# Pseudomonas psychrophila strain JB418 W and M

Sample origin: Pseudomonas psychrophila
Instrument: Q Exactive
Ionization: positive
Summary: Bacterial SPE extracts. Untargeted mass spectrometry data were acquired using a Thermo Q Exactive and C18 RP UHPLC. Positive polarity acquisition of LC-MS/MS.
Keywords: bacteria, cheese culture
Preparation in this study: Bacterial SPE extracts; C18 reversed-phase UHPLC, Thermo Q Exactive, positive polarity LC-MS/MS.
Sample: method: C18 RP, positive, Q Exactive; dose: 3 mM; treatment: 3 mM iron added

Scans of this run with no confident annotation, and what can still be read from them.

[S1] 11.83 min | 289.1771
(231.1243 58) [C12H15N4O+]
(220.9341 149)
(207.8894 44)
(190.0984 57) [C10H12N3O+]
(166.0976 817) [C8H12N3O+]
(165.1136 426) [C8H13N4+]
(125.0710 43) [C6H9N2O+]
(124.0869 1000) [C6H10N3+]
(118.0858 49)
(95.1085 44)
(90.9766 538)
(83.0604 107) [C4H7N2+]
ID: Likely formula C14H20N6O ([M+H]+, ion C14H21N6O+). A better scan would help confirm this. Estimated probability 0.88.

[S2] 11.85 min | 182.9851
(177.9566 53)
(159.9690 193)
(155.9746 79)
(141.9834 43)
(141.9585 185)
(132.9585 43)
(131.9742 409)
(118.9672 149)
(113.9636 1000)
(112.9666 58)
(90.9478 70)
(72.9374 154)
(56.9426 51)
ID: Reads as inorganic or metal-containing ion. Estimated probability 0.80.

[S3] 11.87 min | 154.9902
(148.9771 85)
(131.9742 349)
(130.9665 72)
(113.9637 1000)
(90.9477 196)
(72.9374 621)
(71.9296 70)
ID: Reads as inorganic or metal-containing ion. Estimated probability 0.80.

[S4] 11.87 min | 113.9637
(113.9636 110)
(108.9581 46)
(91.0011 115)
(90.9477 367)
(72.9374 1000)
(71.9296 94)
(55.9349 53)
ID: Likely iron adduct ion: FeC2H4NO+. Estimated probability 0.97.

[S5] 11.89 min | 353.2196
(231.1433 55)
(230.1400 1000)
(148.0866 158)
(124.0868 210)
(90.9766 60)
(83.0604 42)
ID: Likely magnesium adduct ion: MgC13H35N3O4S+. A better scan would help confirm this. Estimated probability 0.69.

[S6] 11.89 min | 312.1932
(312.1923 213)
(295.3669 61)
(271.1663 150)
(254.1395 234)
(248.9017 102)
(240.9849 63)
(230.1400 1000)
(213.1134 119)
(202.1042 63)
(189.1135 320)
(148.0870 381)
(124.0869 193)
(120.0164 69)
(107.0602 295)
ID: By mass alone: 148.0870 C8H10N3+, 124.0869 C6H10N3+, 107.0602 C6H7N2+. Formula candidates: C16H22N7+ (72% of fragment height). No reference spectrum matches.

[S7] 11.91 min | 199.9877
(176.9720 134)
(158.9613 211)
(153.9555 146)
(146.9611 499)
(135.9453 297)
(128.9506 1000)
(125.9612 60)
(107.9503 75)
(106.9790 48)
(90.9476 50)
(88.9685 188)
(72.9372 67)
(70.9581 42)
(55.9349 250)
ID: Reads as inorganic or metal-containing ion. Estimated probability 0.80.

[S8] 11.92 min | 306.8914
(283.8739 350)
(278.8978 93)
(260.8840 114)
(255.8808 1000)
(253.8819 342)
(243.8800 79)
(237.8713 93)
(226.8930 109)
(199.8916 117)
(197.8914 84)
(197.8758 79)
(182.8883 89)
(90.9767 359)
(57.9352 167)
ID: Reads as inorganic or metal-containing ion. Estimated probability 0.80.
